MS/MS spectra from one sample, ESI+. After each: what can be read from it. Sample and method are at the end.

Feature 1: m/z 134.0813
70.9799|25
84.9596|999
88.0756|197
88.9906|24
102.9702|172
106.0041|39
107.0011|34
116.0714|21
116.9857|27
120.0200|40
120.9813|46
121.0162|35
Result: Best ion formula, uncertain: C5H12NO3+. This ion alone may not settle the call. Much of the strong signal is not assigned to this ion. Observed at 697 s.

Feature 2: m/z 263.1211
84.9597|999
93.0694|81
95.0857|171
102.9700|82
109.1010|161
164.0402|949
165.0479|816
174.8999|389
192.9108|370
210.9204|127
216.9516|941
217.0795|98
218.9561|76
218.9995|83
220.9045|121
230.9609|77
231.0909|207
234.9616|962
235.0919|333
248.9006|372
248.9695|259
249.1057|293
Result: Unassigned. Observed at 697 s.

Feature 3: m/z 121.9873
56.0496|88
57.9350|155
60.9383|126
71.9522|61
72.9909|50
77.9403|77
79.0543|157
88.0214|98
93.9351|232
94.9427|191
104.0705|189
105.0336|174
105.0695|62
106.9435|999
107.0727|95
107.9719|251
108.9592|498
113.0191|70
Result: Reads as inorganic or metal-containing ion. Observed at 697 s.

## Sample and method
Sample origin: Mus musculus
MS platform: Q Exactive HF
Sample metadata: material: pancreatic islets
Title: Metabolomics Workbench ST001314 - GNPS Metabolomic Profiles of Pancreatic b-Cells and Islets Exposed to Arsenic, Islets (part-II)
